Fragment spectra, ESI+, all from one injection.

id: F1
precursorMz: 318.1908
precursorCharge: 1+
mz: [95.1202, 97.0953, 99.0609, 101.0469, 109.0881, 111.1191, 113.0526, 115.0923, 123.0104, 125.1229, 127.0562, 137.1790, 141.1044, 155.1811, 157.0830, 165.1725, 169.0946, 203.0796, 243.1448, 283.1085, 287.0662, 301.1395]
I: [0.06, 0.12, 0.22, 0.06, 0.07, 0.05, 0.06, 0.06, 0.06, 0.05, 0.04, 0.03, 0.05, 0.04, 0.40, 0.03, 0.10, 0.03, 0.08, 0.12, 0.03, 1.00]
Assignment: Composition C15H28NO6+; not identified further. A better scan would help confirm this. Much of the strong signal is not assigned to this ion. RT 3.1 min.

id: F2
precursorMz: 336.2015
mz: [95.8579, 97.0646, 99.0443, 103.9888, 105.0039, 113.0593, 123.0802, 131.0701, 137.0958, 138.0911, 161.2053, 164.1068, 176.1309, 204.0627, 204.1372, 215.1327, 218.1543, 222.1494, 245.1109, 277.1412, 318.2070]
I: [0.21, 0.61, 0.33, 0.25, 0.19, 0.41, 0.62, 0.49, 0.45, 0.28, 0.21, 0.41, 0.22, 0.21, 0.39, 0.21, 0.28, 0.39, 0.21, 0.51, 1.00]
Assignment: Tentative composition C15H30NO7+. Another ion of the same compound would help confirm this. RT 3.1 min.
Peak formulas, by exact mass: 97.0646 = C6H9O+; 99.0443 = C5H7O2+; 113.0593 = C6H9O2+; 123.0802 = C8H11O+; 131.0701 = C6H11O3+; 137.0958 = C9H13O+ loss of C6H17NO6; 138.0911 = C8H12NO+ loss of C7H18O6; 164.1068 = C10H14NO+ loss of C5H16O6; 204.1372 = C13H18NO+ loss of C2H12O6; 218.1543 = C14H20NO+ loss of CH10O6; 222.1494 = C13H20NO2+ loss of C2H10O5

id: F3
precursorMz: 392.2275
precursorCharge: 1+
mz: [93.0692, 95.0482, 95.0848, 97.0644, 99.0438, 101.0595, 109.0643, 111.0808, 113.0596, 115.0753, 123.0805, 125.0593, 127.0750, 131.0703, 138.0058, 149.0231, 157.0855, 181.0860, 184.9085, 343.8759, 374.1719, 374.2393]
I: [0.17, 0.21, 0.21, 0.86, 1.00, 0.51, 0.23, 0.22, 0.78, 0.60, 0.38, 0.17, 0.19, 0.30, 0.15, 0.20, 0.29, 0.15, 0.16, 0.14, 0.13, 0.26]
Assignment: Tentative composition C18H34NO8+. RT 3.1 min.
Peak formulas, by exact mass: 93.0692 = C7H9+; 95.0482 = C6H7O+; 95.0848 = C7H11+; 97.0644 = C6H9O+; 99.0438 = C5H7O2+; 101.0595 = C5H9O2+; 109.0643 = C7H9O+; 111.0808 = C7H11O+; 113.0596 = C6H9O2+; 115.0753 = C6H11O2+; 123.0805 = C8H11O+; 125.0593 = C7H9O2+; 127.0750 = C7H11O2+; 131.0703 = C6H11O3+; 149.0231 = C8H5O3+; 157.0855 = C8H13O3+; 181.0860 = C10H13O3+

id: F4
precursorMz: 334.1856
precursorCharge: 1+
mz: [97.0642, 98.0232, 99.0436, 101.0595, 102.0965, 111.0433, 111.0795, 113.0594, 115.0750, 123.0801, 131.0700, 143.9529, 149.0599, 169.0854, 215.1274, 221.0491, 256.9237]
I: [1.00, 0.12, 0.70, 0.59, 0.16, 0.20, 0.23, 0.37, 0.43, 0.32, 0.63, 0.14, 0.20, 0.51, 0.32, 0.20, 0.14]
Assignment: Likely formula C15H24O7 ([M+NH4]+, ion C15H28NO7+). A better scan would help confirm this. RT 3.2 min.
Peak formulas, by exact mass: 97.0642 = C6H9O+; 99.0436 = C5H7O2+; 101.0595 = C5H9O2+; 111.0433 = C6H7O2+; 111.0795 = C7H11O+; 113.0594 = C6H9O2+; 115.0750 = C6H11O2+; 123.0801 = C8H11O+; 131.0700 = C6H11O3+; 149.0599 = C9H9O2+ loss of C6H19NO5; 169.0854 = C9H13O3+ loss of C6H15NO4; 215.1274 = C11H19O4+ loss of C4H9NO3

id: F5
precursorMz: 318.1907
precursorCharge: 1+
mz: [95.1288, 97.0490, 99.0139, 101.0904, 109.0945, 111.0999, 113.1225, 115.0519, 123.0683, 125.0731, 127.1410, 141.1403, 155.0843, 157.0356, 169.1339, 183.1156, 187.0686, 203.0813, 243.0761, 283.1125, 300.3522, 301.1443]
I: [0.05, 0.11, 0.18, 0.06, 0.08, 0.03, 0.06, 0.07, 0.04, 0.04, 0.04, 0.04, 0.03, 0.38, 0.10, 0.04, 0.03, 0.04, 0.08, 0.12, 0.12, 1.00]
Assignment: Composition C15H28NO6+; not identified further. A better scan would help confirm this. Much of the strong signal is not assigned to this ion. RT 3.2 min.

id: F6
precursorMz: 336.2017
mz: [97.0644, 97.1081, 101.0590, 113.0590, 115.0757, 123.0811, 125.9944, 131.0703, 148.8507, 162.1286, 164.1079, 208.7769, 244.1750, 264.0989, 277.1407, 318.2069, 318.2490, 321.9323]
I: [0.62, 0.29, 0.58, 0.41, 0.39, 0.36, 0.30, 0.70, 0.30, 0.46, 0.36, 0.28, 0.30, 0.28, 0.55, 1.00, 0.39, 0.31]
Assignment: Composition C15H30NO7+; not identified further. Another ion of the same compound would help confirm this. RT 3.2 min.

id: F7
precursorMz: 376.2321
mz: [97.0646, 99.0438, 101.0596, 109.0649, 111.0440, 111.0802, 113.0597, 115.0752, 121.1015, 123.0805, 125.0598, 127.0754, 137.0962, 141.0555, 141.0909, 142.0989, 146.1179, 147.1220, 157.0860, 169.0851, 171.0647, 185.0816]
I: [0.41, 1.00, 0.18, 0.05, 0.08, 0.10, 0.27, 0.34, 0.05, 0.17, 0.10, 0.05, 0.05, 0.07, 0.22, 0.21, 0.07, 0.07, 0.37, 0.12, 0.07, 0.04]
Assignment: Likely formula C18H30O7 ([M+NH4]+, ion C18H34NO7+). A better scan would help confirm this. RT 3.3 min.
Peak formulas, by exact mass: 97.0646 = C6H9O+; 99.0438 = C5H7O2+; 101.0596 = C5H9O2+; 109.0649 = C7H9O+; 111.0440 = C6H7O2+; 111.0802 = C7H11O+; 113.0597 = C6H9O2+; 115.0752 = C6H11O2+; 121.1015 = C9H13+; 123.0805 = C8H11O+; 125.0598 = C7H9O2+; 127.0754 = C7H11O2+; 137.0962 = C9H13O+; 141.0555 = C7H9O3+; 141.0909 = C8H13O2+; 157.0860 = C8H13O3+; 169.0851 = C9H13O3+; 171.0647 = C8H11O4+; 185.0816 = C9H13O4+ loss of C9H21NO3

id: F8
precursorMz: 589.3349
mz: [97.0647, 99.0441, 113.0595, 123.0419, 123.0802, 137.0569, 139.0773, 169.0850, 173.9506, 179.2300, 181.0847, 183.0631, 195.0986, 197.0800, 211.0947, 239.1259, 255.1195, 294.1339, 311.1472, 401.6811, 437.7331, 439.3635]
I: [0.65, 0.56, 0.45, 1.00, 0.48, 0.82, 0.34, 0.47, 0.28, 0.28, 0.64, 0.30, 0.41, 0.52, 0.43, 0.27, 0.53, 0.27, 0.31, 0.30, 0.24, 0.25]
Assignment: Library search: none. Formula: undetermined. Low-mass fragments fit 123.0802 C8H11O+, 113.0595 C6H9O2+, 99.0441 C5H7O2+, 97.0647 C6H9O+. RT 3.3 min.

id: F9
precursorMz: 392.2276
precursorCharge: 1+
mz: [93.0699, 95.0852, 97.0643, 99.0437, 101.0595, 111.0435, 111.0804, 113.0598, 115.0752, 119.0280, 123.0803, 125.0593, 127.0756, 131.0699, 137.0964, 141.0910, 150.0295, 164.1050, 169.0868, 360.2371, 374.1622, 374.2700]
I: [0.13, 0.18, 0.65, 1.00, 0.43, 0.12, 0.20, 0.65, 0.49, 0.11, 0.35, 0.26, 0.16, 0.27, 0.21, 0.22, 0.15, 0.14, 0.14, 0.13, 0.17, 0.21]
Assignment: Tentative composition C18H34NO8+. RT 3.3 min.
Peak formulas, by exact mass: 93.0699 = C7H9+; 95.0852 = C7H11+; 97.0643 = C6H9O+; 99.0437 = C5H7O2+; 101.0595 = C5H9O2+; 111.0435 = C6H7O2+; 111.0804 = C7H11O+; 113.0598 = C6H9O2+; 115.0752 = C6H11O2+; 123.0803 = C8H11O+; 125.0593 = C7H9O2+; 127.0756 = C7H11O2+; 131.0699 = C6H11O3+; 137.0964 = C9H13O+; 141.0910 = C8H13O2+; 169.0868 = C9H13O3+

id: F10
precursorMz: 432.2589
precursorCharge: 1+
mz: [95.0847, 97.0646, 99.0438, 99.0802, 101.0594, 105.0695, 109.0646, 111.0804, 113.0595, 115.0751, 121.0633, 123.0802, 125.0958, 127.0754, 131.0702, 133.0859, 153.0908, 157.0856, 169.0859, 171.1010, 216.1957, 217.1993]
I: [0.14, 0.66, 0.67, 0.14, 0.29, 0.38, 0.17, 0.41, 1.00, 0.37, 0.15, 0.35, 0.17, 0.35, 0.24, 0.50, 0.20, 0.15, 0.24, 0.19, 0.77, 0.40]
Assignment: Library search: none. Ranked ion formulas (unconfirmed): C21H38NO8+, score 0.82; C22H42NO3S2+, score 0.11. The first would be C21H34O8 as [M+NH4]+. Under C21H38NO8+: main product ions: 216.1957 C12H26NO2+, 171.1010 C9H15O3+, 169.0859 C9H13O3+, 157.0856 C8H13O3+, 153.0908 C9H13O2+, 133.0859 C6H13O3+, 131.0702 C6H11O3+, 127.0754 C7H11O2+, 125.0958 C8H13O+, 123.0802 C8H11O+, 115.0751 C6H11O2+, 113.0595 C6H9O2+, 111.0804 C7H11O+, 109.0646 C7H9O+, 105.0695 C8H9+, 101.0594 C5H9O2+, 99.0802 C6H11O+, 99.0438 C5H7O2+, 97.0646 C6H9O+, 95.0847 C7H11+. RT 3.3 min.

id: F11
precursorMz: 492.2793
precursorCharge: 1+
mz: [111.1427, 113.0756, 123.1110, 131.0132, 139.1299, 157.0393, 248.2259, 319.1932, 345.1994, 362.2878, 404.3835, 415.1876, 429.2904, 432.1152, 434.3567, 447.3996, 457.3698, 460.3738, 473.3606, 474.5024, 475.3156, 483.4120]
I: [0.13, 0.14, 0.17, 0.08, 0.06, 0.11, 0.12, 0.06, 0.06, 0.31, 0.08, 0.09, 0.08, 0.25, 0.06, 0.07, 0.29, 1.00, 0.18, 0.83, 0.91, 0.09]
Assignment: Composition C23H42NO10+; not identified further. A better scan would help confirm this. Much of the strong signal is not assigned to this ion. RT 3.4 min.

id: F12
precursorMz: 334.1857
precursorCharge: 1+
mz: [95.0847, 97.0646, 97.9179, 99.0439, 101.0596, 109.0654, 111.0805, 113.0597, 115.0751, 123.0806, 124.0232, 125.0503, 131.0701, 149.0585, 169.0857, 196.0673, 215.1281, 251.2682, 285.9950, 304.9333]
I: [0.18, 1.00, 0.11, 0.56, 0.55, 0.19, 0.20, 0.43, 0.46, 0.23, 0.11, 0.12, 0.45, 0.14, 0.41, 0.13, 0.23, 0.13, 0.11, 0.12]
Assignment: Likely formula C15H24O7 ([M+NH4]+, ion C15H28NO7+). A better scan would help confirm this. RT 3.4 min.
Peak formulas, by exact mass: 95.0847 = C7H11+; 97.0646 = C6H9O+; 99.0439 = C5H7O2+; 101.0596 = C5H9O2+; 109.0654 = C7H9O+; 111.0805 = C7H11O+; 113.0597 = C6H9O2+; 115.0751 = C6H11O2+; 123.0806 = C8H11O+; 131.0701 = C6H11O3+; 169.0857 = C9H13O3+ loss of C6H15NO4; 215.1281 = C11H19O4+ loss of C4H9NO3

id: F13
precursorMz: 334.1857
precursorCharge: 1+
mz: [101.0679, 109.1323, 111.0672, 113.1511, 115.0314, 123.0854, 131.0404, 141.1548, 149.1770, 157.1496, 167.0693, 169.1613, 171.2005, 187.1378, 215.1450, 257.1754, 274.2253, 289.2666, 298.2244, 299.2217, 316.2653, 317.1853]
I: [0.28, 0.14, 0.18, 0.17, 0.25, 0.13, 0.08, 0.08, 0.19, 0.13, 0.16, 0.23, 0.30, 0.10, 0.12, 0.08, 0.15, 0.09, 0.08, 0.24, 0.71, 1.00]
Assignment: Composition C15H28NO7+; not identified further. A better scan would help confirm this. RT 3.4 min.

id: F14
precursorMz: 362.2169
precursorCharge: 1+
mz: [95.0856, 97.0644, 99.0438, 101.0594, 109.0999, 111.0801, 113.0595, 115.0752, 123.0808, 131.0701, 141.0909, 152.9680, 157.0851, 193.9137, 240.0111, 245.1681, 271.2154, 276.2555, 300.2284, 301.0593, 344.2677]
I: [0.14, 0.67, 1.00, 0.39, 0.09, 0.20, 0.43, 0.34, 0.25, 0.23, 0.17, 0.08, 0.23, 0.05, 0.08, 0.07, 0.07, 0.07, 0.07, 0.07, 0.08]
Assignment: Likely formula C17H28O7 ([M+NH4]+, ion C17H32NO7+). RT 3.4 min.
Peak formulas, by exact mass: 95.0856 = C7H11+; 97.0644 = C6H9O+; 99.0438 = C5H7O2+; 101.0594 = C5H9O2+; 111.0801 = C7H11O+; 113.0595 = C6H9O2+; 115.0752 = C6H11O2+; 123.0808 = C8H11O+; 131.0701 = C6H11O3+; 141.0909 = C8H13O2+; 157.0851 = C8H13O3+

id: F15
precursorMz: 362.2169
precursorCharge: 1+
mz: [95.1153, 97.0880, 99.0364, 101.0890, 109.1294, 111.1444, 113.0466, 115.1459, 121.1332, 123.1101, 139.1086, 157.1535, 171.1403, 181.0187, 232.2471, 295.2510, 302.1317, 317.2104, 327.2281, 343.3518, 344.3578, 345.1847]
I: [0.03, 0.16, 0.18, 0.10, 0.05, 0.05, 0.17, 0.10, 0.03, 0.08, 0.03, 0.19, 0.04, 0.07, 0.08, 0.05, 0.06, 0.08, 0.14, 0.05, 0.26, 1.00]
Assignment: Composition C17H32NO7+; not identified further. A better scan would help confirm this. Much of the strong signal is not assigned to this ion. RT 3.4 min.

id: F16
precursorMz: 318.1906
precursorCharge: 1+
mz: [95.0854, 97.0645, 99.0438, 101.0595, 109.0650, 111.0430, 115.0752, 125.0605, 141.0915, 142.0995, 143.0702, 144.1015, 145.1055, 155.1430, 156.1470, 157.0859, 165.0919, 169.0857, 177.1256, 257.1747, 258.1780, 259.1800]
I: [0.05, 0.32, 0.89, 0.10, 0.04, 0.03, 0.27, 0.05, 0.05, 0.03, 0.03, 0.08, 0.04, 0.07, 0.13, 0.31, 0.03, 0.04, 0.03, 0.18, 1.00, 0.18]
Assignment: Likely formula C15H24O6 ([M+NH4]+, ion C15H28NO6+). RT 3.4 min.
Peak formulas, by exact mass: 95.0854 = C7H11+; 97.0645 = C6H9O+; 99.0438 = C5H7O2+; 101.0595 = C5H9O2+; 109.0650 = C7H9O+; 115.0752 = C6H11O2+; 125.0605 = C7H9O2+ loss of C8H19NO4; 141.0915 = C8H13O2+ loss of C7H15NO4; 155.1430 = C10H19O+ loss of C5H9NO5; 157.0859 = C8H13O3+ loss of C7H15NO3; 169.0857 = C9H13O3+ loss of C6H15NO3; 257.1747 = C14H25O4+ loss of CH3NO2

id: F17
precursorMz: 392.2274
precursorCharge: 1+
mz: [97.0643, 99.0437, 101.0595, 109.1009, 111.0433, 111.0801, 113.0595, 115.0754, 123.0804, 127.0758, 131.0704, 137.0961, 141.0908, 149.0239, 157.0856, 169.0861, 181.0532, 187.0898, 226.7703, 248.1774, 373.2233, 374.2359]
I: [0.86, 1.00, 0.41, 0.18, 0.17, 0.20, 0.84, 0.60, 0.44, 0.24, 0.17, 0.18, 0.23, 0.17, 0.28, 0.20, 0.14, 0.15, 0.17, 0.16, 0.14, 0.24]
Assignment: Tentative composition C18H34NO8+. RT 3.5 min.
Peak formulas, by exact mass: 97.0643 = C6H9O+; 99.0437 = C5H7O2+; 101.0595 = C5H9O2+; 109.1009 = C8H13+; 111.0433 = C6H7O2+; 111.0801 = C7H11O+; 113.0595 = C6H9O2+; 115.0754 = C6H11O2+; 123.0804 = C8H11O+; 127.0758 = C7H11O2+; 131.0704 = C6H11O3+; 137.0961 = C9H13O+; 141.0908 = C8H13O2+; 149.0239 = C8H5O3+; 157.0856 = C8H13O3+; 169.0861 = C9H13O3+; 248.1774 = C16H24O2+•

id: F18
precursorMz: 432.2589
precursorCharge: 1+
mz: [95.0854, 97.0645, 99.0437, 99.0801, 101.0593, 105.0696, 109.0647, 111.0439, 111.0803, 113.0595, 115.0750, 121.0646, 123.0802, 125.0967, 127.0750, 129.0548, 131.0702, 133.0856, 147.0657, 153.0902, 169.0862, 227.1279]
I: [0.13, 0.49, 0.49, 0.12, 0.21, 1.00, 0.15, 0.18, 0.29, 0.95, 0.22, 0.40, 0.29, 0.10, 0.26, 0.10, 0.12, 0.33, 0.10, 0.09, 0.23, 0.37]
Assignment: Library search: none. Ranked ion formulas (unconfirmed): C21H38NO8+, score 0.83. The first would be C21H34O8 as [M+NH4]+. Under C21H38NO8+: peaks explained: 227.1279 C12H19O4+, 169.0862 C9H13O3+, 153.0902 C9H13O2+, 147.0657 C6H11O4+, 133.0856 C6H13O3+, 131.0702 C6H11O3+, 129.0548 C6H9O3+, 127.0750 C7H11O2+, 125.0967 C8H13O+, 123.0802 C8H11O+, 121.0646 C8H9O+, 115.0750 C6H11O2+, 113.0595 C6H9O2+, 111.0803 C7H11O+, 111.0439 C6H7O2+, 109.0647 C7H9O+, 105.0696 C8H9+, 101.0593 C5H9O2+, 99.0801 C6H11O+, 99.0437 C5H7O2+, 97.0645 C6H9O+, 95.0854 C7H11+. RT 3.6 min.

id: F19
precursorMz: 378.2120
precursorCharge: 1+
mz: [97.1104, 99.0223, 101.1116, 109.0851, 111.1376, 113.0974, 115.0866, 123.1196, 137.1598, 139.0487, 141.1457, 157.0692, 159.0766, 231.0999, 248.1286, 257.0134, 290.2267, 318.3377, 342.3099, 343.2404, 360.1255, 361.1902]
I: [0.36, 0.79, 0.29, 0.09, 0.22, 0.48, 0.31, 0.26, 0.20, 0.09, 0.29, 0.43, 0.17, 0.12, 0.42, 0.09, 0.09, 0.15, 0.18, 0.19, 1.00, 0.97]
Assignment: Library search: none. Formula: undetermined. Low-mass fragments fit 159.0766 C6H11N2O3+, 115.0866 C5H11N2O+. RT 3.6 min.

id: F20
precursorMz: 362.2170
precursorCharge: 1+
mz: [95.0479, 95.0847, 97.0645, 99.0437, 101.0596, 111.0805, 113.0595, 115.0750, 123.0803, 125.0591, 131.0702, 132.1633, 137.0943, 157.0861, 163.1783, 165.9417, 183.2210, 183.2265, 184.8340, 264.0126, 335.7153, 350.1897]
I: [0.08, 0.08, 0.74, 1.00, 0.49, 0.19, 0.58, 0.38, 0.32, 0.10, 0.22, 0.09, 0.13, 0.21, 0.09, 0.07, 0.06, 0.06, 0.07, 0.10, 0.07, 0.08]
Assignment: Likely formula C17H28O7 ([M+NH4]+, ion C17H32NO7+). RT 3.6 min.
Peak formulas, by exact mass: 95.0847 = C7H11+; 97.0645 = C6H9O+; 99.0437 = C5H7O2+; 101.0596 = C5H9O2+; 111.0805 = C7H11O+; 113.0595 = C6H9O2+; 115.0750 = C6H11O2+; 123.0803 = C8H11O+; 125.0591 = C7H9O2+; 131.0702 = C6H11O3+; 157.0861 = C8H13O3+

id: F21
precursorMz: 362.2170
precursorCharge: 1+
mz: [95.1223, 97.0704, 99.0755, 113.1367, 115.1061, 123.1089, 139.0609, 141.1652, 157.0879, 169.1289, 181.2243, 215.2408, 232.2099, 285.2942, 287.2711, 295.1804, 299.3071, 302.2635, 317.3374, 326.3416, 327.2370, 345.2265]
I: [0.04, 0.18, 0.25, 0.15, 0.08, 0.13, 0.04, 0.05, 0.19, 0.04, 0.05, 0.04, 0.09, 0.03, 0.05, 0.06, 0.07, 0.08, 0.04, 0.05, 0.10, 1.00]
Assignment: Composition C17H32NO7+; not identified further. A better scan would help confirm this. Much of the strong signal is not assigned to this ion. RT 3.6 min.

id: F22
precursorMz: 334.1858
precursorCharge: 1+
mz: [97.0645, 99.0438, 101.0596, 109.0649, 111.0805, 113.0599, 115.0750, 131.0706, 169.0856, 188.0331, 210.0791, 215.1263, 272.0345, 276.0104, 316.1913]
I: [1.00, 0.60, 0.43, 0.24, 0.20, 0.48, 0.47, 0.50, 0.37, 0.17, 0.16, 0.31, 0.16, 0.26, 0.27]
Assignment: Likely formula C15H24O7 ([M+NH4]+, ion C15H28NO7+). A better scan would help confirm this. RT 3.6 min.
Peak formulas, by exact mass: 97.0645 = C6H9O+; 99.0438 = C5H7O2+; 101.0596 = C5H9O2+; 109.0649 = C7H9O+; 111.0805 = C7H11O+; 113.0599 = C6H9O2+; 115.0750 = C6H11O2+; 131.0706 = C6H11O3+; 169.0856 = C9H13O3+ loss of C6H15NO4

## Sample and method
Organism: Homo sapiens
Mass spectrometer: LTQ Velos ETD
Method: LC-MS/MS lipidomics positive mode
Clinical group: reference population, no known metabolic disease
Material: blood plasma
Study: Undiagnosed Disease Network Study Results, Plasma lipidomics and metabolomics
